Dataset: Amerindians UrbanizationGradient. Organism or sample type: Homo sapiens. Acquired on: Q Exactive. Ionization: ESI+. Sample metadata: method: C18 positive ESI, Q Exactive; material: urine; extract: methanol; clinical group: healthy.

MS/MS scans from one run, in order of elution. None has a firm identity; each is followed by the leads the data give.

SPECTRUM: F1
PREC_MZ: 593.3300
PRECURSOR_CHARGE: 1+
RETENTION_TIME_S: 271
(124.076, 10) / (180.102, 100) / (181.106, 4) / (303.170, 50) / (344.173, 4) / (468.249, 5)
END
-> Likely Urobilinogen, CCC1=C(C)C(Cc2[nH]c(Cc3[nH]c(CC4NC(=O)C(C)=C4CC)c(C)c3CCC(=O)O)c(CCC(=O)O)c2C)NC1=O (C33H44N4O6, [M+H]+). Likely class: Tetrapyrroles and derivatives.
Structure candidates for C33H44N4O6 [M+H]+, most likely first: Urobilinogen, CCC1=C(C)C(Cc2[nH]c(Cc3[nH]c(CC4NC(=O)C(C)=C4CC)c(C)c3CCC(=O)O)c(CCC(=O)O)c2C)NC1=O, p=70%; CCC1=C(C)C(Cc2[nH]c(Cc3[nH]c(CC4NC(=O)C(CC)=C4C)c(C)c3CCC(=O)O)c(CCC(=O)O)c2C)NC1=O, p=6%; none of these, p=24%
Peak formulas, by exact mass: 124.076 = C7H10NO+; 180.102 = C10H14NO2+; 303.170 = C17H23N2O3+; 468.249 = C26H34N3O5+ (loss of C7H11NO)

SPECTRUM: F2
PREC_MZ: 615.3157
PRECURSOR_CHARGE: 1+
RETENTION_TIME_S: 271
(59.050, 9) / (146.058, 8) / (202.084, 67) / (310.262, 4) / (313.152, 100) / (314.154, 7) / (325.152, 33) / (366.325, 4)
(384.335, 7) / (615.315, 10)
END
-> Likely Urobilinogen, CCC1=C(C)C(Cc2[nH]c(Cc3[nH]c(CC4NC(=O)C(C)=C4CC)c(C)c3CCC(=O)O)c(CCC(=O)O)c2C)NC1=O (C33H44N4O6, [M+Na]+).
Structure candidates for C33H44N4O6 [M+Na]+, most likely first: Urobilinogen, CCC1=C(C)C(Cc2[nH]c(Cc3[nH]c(CC4NC(=O)C(C)=C4CC)c(C)c3CCC(=O)O)c(CCC(=O)O)c2C)NC1=O, p=72%; CCC1=C(C)C(Cc2[nH]c(Cc3[nH]c(CC4NC(=O)C(CC)=C4C)c(C)c3CCC(=O)O)c(CCC(=O)O)c2C)NC1=O, p=8%; none of these, p=20%
Peak formulas, by exact mass: 59.050 = C3H7O+; 146.058 = C7H9NNaO+; 202.084 = C10H13NNaO2+; 615.315 = C33H44N4NaO6+ (precursor)

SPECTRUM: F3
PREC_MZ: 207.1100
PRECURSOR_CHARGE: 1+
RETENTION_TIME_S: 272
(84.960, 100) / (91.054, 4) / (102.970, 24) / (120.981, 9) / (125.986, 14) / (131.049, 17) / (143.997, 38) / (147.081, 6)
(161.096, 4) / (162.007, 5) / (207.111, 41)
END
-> Ion formula probably C9H16N2NaO2+. This ion alone may not settle the call. Much of the strong signal is not assigned to this ion.

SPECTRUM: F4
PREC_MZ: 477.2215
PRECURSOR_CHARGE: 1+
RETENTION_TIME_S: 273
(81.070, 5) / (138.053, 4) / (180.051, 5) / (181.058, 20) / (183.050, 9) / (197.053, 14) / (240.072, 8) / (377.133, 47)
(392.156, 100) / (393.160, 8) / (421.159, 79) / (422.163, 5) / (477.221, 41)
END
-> Neutral losses: C4H8 to 421.159. Candidate ion formulas, none certain: C22H34N2NaO8+, score 0.16.

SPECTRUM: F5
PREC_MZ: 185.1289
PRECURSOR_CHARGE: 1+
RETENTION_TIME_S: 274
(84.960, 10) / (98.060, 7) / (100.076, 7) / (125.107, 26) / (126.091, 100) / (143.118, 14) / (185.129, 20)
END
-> Ion C9H17N2O2+, likely [M+H]+ of C9H16N2O2; structure open.
Structure candidates for C9H16N2O2 [M+H]+, most likely first: N-[3-(2-oxopyrrolidin-1-yl)propyl]acetamide, CC(=O)NCCCN1CCCC1=O, p=43%; none of these, p=57%
Peak formulas, by exact mass: 98.060 = C5H8NO+ (loss of C4H9NO); 100.076 = C5H10NO+ (loss of C4H7NO); 125.107 = C7H13N2+ (loss of C2H4O2); 126.091 = C7H12NO+ (loss of C2H5NO); 143.118 = C7H15N2O+ (loss of C2H2O); 185.129 = C9H17N2O2+ (precursor)

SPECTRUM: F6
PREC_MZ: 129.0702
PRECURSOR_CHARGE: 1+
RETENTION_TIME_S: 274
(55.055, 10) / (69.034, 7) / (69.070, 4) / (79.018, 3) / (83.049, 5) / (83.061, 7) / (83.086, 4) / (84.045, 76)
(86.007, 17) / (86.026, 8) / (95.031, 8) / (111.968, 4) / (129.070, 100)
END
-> Ion formula probably C10H9+.

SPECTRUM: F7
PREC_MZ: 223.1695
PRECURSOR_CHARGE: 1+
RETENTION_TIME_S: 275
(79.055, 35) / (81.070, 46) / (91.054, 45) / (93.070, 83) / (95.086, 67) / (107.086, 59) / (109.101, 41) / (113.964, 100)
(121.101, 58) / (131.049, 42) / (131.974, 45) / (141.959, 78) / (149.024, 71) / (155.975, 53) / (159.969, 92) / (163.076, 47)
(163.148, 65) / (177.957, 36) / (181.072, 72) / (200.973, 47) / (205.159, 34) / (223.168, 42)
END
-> The ion is C14H23O2+.

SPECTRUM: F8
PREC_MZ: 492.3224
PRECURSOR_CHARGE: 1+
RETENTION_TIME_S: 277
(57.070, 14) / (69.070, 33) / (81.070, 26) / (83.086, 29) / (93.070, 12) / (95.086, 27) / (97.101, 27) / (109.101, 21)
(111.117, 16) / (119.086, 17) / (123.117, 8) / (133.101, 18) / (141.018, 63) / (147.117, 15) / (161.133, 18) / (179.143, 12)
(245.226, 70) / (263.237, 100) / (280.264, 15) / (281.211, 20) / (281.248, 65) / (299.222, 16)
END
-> Small ions: 161.133 C12H17+, 147.117 C11H15+, 133.101 C10H13+, 123.117 C9H15+, 119.086 C9H11+, 111.117 C8H15+, 109.101 C8H13+, 97.101 C7H13+, 95.086 C7H11+, 93.070 C7H9+, 83.086 C6H11+, 81.070 C6H9+, 69.070 C5H9+, 57.070 C4H9+. Candidate ion formulas, none certain: C30H42N3O3+, score 0.29.

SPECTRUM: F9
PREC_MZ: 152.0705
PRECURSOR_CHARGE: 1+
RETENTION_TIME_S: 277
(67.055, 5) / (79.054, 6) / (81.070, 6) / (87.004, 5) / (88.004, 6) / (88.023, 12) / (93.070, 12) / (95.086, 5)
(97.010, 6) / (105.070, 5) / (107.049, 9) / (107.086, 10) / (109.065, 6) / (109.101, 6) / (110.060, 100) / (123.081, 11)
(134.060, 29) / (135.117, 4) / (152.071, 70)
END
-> Ion C8H10NO2+, likely [M+H]+ of C8H9NO2; structure open.
Structure candidates for C8H9NO2 [M+H]+, most likely first: Acetaminophen, CC(=O)Nc1ccc(O)cc1, p=24%; 3-Acetamidophenol, CC(=O)Nc1cccc(O)c1, p=13%; N-(6-oxocyclohexa-1,4-dien-1-yl)acetamide, CC(=O)NC1=CCC=CC1=O, p=3%; none of these, p=60%
Peak formulas, by exact mass: 67.055 = C5H7+ (loss of C3H3NO2); 79.054 = C6H7+ (loss of C2H3NO2); 81.070 = C6H9+ (loss of C2HNO2); 93.070 = C7H9+ (loss of CHNO2); 107.049 = C7H7O+ (loss of CH3NO); 109.065 = C7H9O+ (loss of HNCO); 110.060 = C6H8NO+ (loss of C2H2O); 134.060 = C8H8NO+ (loss of H2O); 152.071 = C8H10NO2+ (precursor)

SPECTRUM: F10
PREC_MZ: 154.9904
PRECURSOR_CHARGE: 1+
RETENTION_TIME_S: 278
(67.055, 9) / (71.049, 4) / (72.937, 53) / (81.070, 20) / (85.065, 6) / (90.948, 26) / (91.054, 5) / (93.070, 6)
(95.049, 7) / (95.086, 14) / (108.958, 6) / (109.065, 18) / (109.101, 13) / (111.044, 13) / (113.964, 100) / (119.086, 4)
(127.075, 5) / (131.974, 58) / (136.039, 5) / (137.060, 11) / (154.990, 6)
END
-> Reads as inorganic or metal-containing ion.

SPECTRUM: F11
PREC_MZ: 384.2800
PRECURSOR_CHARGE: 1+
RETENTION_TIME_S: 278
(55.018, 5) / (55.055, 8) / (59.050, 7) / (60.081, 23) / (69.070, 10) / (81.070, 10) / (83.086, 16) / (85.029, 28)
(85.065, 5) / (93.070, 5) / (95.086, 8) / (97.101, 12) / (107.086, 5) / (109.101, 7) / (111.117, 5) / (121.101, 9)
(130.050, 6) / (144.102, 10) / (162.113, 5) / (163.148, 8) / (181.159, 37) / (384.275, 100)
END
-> Small ions: 163.148 C12H19+, 162.113 C7H16NO3+, 130.050 C5H8NO3+, 121.101 C9H13+, 111.117 C8H15+, 109.101 C8H13+, 107.086 C8H11+, 97.101 C7H13+, 95.086 C7H11+, 93.070 C7H9+, 85.065 C5H9O+, 85.029 C4H5O2+, 83.086 C6H11+, 81.070 C6H9+, 69.070 C5H9+, 60.081 C3H10N+, 59.050 C3H7O+, 55.055 C4H7+, 55.018 C3H3O+.

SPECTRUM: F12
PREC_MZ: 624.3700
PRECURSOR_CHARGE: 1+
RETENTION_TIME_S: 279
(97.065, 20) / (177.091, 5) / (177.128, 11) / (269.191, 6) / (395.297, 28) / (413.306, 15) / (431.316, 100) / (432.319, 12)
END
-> Small ions: 97.065 C6H9O+. Candidate ion formulas, none certain: C28H54N3O12+, score 0.16.

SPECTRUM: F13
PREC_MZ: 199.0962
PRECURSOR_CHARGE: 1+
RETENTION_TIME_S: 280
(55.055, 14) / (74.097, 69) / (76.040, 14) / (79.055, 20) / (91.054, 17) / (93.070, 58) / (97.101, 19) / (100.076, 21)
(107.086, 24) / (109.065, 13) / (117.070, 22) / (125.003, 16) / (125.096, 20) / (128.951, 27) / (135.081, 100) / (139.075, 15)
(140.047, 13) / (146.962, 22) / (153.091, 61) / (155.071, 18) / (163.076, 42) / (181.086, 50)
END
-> Ion C10H15O4+, likely [M+H]+ of C10H14O4; structure open.
Peak formulas, by exact mass: 55.055 = C4H7+ (loss of C6H8O4); 79.055 = C6H7+ (loss of C4H8O4); 91.054 = C7H7+ (loss of C3H8O4); 93.070 = C7H9+ (loss of C3H6O4); 97.101 = C7H13+ (loss of C3H2O4); 107.086 = C8H11+ (loss of C2H4O4); 109.065 = C7H9O+ (loss of C3H6O3); 117.070 = C9H9+ (loss of CH6O4); 125.096 = C8H13O+ (loss of C2H2O3); 135.081 = C9H11O+ (loss of CH2O2 + H2O); 139.075 = C8H11O2+ (loss of C2H4O2); 140.047 = C7H8O3+•; 153.091 = C9H13O2+ (loss of CH2O2); 155.071 = C8H11O3+ (loss of C2H4O); 163.076 = C10H11O2+ (loss of 2 H2O); 181.086 = C10H13O3+ (loss of H2O)

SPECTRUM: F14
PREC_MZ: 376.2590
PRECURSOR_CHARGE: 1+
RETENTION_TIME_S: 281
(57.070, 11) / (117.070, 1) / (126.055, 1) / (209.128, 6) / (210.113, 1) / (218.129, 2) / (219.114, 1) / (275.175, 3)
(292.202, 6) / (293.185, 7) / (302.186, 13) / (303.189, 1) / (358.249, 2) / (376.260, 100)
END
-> Likely CC(C)(C)C(=O)Nc1cc(NC(=O)C(C)(C)C)cc(NC(=O)C(C)(C)C)c1 (C21H33N3O3, [M+H]+). Likely class: Benzene and substituted derivatives.
Structure candidates for C21H33N3O3 [M+H]+, most likely first: CC(C)(C)C(=O)Nc1cc(NC(=O)C(C)(C)C)cc(NC(=O)C(C)(C)C)c1, p=76%; none of these, p=24%
Peak formulas, by exact mass: 57.070 = C4H9+; 117.070 = C9H9+; 126.055 = C6H8NO2+; 209.128 = C11H17N2O2+ (loss of C10H17NO); 210.113 = C11H16NO3+ (loss of C10H18N2); 218.129 = C12H16N3O+ (loss of C9H18O2); 219.114 = C12H15N2O2+ (loss of C9H19NO); 275.175 = C16H23N2O2+ (loss of C5H11NO); 292.202 = C16H26N3O2+ (loss of C5H8O); 293.185 = C16H25N2O3+ (loss of C5H9N); 302.186 = C17H24N3O2+ (loss of C4H10O); 358.249 = C21H32N3O2+ (loss of H2O); 376.260 = C21H34N3O3+ (precursor)

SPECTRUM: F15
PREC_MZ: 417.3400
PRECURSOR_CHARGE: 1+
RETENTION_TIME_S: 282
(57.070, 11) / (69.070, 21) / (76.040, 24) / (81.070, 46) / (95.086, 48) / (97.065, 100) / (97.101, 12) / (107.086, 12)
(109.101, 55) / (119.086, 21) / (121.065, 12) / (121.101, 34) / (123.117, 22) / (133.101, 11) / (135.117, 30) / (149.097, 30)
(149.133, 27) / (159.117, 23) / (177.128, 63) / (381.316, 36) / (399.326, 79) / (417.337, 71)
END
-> Small ions: 159.117 C12H15+, 149.133 C11H17+, 149.097 C10H13O+, 135.117 C10H15+, 133.101 C10H13+, 123.117 C9H15+, 121.101 C9H13+, 121.065 C8H9O+, 119.086 C9H11+, 109.101 C8H13+, 107.086 C8H11+, 97.101 C7H13+, 97.065 C6H9O+, 95.086 C7H11+, 81.070 C6H9+, 76.040 C2H6NO2+, 69.070 C5H9+, 57.070 C4H9+.

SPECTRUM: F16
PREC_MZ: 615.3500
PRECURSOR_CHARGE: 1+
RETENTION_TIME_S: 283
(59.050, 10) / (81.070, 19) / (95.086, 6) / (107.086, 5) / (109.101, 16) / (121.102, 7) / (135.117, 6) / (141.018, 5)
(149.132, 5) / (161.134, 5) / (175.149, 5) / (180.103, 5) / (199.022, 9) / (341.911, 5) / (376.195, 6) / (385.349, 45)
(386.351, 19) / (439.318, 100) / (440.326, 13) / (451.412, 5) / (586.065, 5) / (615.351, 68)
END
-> [M+Na]+ of C33H52O9; a weak lead is C=C1CCC(O)CC1=CC=C1CCCC2(C)C1CCC2C(C)CCC(OC1OC(C(=O)O)C(O)C(O)C1O)C(C)(C)O or something close to it.
Structure candidates for C33H52O9 [M+Na]+, most likely first: C=C1CCC(O)CC1=CC=C1CCCC2(C)C1CCC2C(C)CCC(OC1OC(C(=O)O)C(O)C(O)C1O)C(C)(C)O, p=34%; none of these, p=66%
Peak formulas, by exact mass: 59.050 = C3H7O+; 81.070 = C6H9+; 95.086 = C7H11+; 107.086 = C8H11+; 109.101 = C8H13+; 121.102 = C9H13+; 135.117 = C10H15+; 141.018 = C6H5O4+; 149.132 = C11H17+; 161.134 = C12H17+; 175.149 = C13H19+; 199.022 = C6H8NaO6+; 439.318 = C27H44NaO3+ (loss of C6H8O6); 440.326 = C27H45NaO3+•; 615.351 = C33H52NaO9+ (precursor)

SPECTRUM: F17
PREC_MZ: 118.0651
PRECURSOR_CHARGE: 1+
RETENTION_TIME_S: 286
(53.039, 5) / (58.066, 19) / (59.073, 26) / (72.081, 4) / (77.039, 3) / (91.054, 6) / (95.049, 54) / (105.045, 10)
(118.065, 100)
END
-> The ion is C8H8N+.

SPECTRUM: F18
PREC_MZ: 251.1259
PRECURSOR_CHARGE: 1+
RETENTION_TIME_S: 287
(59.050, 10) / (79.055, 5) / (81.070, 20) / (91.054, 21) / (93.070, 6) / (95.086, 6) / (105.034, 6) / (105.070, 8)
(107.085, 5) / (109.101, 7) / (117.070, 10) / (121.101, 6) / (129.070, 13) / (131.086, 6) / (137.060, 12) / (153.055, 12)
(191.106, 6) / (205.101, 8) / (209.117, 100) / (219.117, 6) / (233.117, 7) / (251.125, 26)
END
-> Tentatively the lipid FA 12:2;O2 (C12H20O4, [M+Na]+). This ion alone may not settle the call.
Peak formulas, by exact mass: 59.050 = C3H7O+ (loss of C9H13NaO3); 79.055 = C6H7+ (loss of C6H13NaO4); 81.070 = C6H9+ (loss of C6H11NaO4); 91.054 = C7H7+ (loss of C5H13NaO4); 93.070 = C7H9+ (loss of C5H11NaO4); 95.086 = C7H11+ (loss of C5H9NaO4); 105.034 = C7H5O+ (loss of C5H15NaO3); 105.070 = C8H9+ (loss of C4H11NaO4); 107.085 = C8H11+ (loss of C4H9NaO4); 109.101 = C8H13+ (loss of C4H7NaO4); 117.070 = C9H9+ (loss of C3H11NaO4); 121.101 = C9H13+ (loss of C3H7NaO4); 129.070 = C10H9+ (loss of C2H11NaO4); 131.086 = C10H11+ (loss of C2H9NaO4); 137.060 = C8H9O2+ (loss of C4H11NaO2); 153.055 = C8H9O3+ (loss of C4H11NaO); 191.106 = C12H15O2+ (loss of H5NaO2); 209.117 = C12H17O3+ (loss of H3NaO); 251.125 = C12H20NaO4+ (precursor)

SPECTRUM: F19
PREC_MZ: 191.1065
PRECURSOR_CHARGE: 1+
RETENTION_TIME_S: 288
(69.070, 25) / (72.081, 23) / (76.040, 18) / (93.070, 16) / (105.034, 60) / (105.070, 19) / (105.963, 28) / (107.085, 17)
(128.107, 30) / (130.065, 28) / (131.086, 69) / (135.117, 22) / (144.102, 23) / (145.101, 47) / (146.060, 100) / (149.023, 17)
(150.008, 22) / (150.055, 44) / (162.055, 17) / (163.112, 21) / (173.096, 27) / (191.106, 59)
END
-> The ion is C12H15O2+. This scan alone may not settle the call.
Peak formulas, by exact mass: 69.070 = C5H9+ (loss of C7H6O2); 93.070 = C7H9+ (loss of C5H6O2); 105.034 = C7H5O+ (loss of C5H10O); 105.070 = C8H9+ (loss of C4H6O2); 107.085 = C8H11+ (loss of C4H4O2); 131.086 = C10H11+ (loss of C2H4O2); 135.117 = C10H15+ (loss of C2O2); 145.101 = C11H13+ (loss of CH2O2); 163.112 = C11H15O+ (loss of CO); 173.096 = C12H13O+ (loss of H2O); 191.106 = C12H15O2+ (precursor)

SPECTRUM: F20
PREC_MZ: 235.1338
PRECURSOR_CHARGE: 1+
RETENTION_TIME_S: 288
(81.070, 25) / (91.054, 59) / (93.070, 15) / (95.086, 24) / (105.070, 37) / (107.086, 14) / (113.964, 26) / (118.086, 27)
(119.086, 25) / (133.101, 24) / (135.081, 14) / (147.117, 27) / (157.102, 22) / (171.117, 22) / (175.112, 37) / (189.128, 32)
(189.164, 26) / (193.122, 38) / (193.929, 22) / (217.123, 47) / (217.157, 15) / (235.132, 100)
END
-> Neutral losses: H2O to 217.123, C2H2O to 193.122, CH2O2 to 189.128, C2H4O2 to 175.112. Small ions: 171.117 C13H15+, 157.102 C12H13+, 147.117 C11H15+, 135.081 C9H11O+, 133.101 C10H13+, 119.086 C9H11+, 107.086 C8H11+, 105.070 C8H9+, 95.086 C7H11+, 93.070 C7H9+, 91.054 C7H7+, 81.070 C6H9+.

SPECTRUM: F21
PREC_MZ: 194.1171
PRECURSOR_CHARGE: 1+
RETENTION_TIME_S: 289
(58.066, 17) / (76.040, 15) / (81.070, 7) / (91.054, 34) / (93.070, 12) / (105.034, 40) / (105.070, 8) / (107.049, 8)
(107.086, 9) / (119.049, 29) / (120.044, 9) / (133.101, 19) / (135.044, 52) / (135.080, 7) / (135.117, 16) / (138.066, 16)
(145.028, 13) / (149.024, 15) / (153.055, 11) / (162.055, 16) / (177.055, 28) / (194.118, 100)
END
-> Ion formula probably C11H16NO2+.
Peak formulas, by exact mass: 58.066 = C3H8N+ (loss of C8H8O2); 76.040 = C2H6NO2+ (loss of C9H10); 81.070 = C6H9+ (loss of C5H7NO2); 91.054 = C7H7+ (loss of C4H9NO2); 93.070 = C7H9+ (loss of C4H7NO2); 105.034 = C7H5O+ (loss of C4H11NO); 105.070 = C8H9+ (loss of C3H7NO2); 107.049 = C7H7O+ (loss of C4H9NO); 107.086 = C8H11+ (loss of C3H5NO2); 119.049 = C8H7O+ (loss of C3H9NO); 120.044 = C7H6NO+ (loss of C4H10O); 133.101 = C10H13+ (loss of CH3NO2); 135.044 = C8H7O2+ (loss of C3H9N); 135.080 = C9H11O+ (loss of C2H5NO); 135.117 = C10H15+ (loss of CHNO2); 194.118 = C11H16NO2+ (precursor)

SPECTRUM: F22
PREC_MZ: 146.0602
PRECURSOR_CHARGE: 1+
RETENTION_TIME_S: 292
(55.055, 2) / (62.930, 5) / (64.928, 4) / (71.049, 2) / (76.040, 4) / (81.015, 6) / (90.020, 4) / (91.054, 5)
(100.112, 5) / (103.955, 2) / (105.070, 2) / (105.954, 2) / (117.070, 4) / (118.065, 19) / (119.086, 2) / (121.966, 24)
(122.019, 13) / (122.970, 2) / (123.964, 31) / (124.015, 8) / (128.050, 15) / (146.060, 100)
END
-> Ion formula probably C9H8NO+.
